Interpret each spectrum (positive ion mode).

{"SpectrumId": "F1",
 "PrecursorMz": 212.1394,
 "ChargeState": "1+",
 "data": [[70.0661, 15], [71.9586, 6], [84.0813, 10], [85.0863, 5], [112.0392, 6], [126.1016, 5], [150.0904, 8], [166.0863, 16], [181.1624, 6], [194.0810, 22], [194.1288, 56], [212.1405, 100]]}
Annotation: Ion formula probably C10H18N3O2+. This spectrum alone may not be enough to confirm it. Eluted at 120 s.
Peak assignments: 212.1405: C10H18N3O2+ precursor; 194.1288: C10H16N3O+ (H2O lost); 166.0863: C9H12NO2+ (CH6N2 lost); 112.0392: C5H6NO2+; 84.0813: C5H10N+; 70.0661: C4H8N+

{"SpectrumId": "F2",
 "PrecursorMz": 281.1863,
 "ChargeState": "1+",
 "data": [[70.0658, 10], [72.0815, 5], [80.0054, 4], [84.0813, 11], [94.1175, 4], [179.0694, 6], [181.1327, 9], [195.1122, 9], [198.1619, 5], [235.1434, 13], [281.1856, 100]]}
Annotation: Ion formula probably C15H25N2O3+. A better scan would help confirm this. Eluted at 122 s.
Peak assignments: 281.1856: C15H25N2O3+ precursor; 235.1434: C13H19N2O2+ (C2H6O lost); 195.1122: C10H15N2O2+ (C5H10O lost); 84.0813: C5H10N+; 72.0815: C4H10N+; 70.0658: C4H8N+

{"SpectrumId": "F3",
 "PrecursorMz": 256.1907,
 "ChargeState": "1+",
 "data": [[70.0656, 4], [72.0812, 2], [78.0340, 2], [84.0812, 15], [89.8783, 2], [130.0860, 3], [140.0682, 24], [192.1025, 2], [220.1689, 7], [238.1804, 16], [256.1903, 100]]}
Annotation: Composition C14H26NO3+; not identified further. A better scan would help confirm this. Eluted at 123 s.
Peak assignments: 256.1903: C14H26NO3+ precursor; 238.1804: C14H24NO2+ (H2O lost); 220.1689: C14H22NO+ (2 H2O lost); 130.0860: C6H12NO2+; 84.0812: C5H10N+; 78.0340: C5H4N+; 72.0812: C4H10N+; 70.0656: C4H8N+

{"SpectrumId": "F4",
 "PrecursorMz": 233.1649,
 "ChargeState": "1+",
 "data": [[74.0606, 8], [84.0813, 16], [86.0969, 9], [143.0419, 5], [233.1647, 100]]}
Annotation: C14H21N2O+; most likely C14H20N2O as [M+H]+. No structure assigned. A better scan would help confirm this. Eluted at 123 s.
Peak assignments: 233.1647: C14H21N2O+ precursor; 86.0969: C5H12N+; 84.0813: C5H10N+; 74.0606: C3H8NO+
Ranked candidates for C14H20N2O [M+H]+: Cc1cccc(C)c1NC(=O)C1CCCCN1: 0.08; Pyrrocaine, Cc1cccc(C)c1NC(=O)CN1CCCC1: 0.03; something else: 0.89

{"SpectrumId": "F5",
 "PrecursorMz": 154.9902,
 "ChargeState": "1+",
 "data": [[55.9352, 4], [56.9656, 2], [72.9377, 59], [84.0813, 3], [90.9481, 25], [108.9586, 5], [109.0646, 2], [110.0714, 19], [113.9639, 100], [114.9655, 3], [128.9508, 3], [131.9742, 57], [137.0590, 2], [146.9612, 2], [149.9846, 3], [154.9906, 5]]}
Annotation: Likely inorganic or metal-containing ion. Eluted at 125 s.

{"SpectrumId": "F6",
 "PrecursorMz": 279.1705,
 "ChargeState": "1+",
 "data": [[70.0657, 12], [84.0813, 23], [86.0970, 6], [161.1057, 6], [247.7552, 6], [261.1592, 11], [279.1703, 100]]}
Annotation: Ion formula probably C15H23N2O3+. Eluted at 126 s.
Peak assignments: 279.1703: C15H23N2O3+ precursor; 261.1592: C15H21N2O2+ (H2O lost); 86.0970: C5H12N+; 84.0813: C5H10N+; 70.0657: C4H8N+

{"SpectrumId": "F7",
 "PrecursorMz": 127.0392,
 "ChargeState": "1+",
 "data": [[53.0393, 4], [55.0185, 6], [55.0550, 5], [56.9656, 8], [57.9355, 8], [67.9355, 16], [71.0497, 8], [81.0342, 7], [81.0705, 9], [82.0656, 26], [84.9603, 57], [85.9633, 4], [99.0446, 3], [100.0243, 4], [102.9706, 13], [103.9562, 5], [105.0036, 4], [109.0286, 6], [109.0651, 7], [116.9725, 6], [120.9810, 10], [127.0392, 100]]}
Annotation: Composition C6H7O3+; not identified further. A better scan would help confirm this. Eluted at 127 s.

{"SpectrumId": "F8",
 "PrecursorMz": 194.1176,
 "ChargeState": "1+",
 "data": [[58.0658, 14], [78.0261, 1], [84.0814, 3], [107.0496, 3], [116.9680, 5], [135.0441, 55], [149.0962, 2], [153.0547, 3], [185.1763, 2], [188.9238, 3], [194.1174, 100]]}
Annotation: Tentatively (4-carboxyphenyl)methyl-trimethylazanium, C[N+](C)(C)Cc1ccc(C(=O)O)cc1 (C11H16NO2, [M]+). Eluted at 128 s.
Peak assignments: 194.1174: C11H16NO2+ precursor; 135.0441: C8H7O2+ (C3H9N lost); 107.0496: C7H7O+ (C4H9NO lost); 84.0814: C5H10N+; 58.0658: C3H8N+
Ranked candidates for C11H16NO2 [M]+: (4-carboxyphenyl)methyl-trimethylazanium, C[N+](C)(C)Cc1ccc(C(=O)O)cc1: 0.56; (3-carboxyphenyl)methyl-trimethylazanium, C[N+](C)(C)Cc1cccc(C(=O)O)c1: 0.06; something else: 0.38

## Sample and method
Sample origin: Rattus norvegicus
Acquired on: Q Exactive
Treatment: prebiotic diet (GOS and polydextrose)
Latitude and longitude as deposited: 42.06 N, 87.67 W
Extract: methanol-water methanol-water (1:1)
Method: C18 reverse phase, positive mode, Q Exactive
Strain: Sprague Dawley
Material: feces
Time: time point 1
Data set: ONR Primary - Stool and Plasma
Tags: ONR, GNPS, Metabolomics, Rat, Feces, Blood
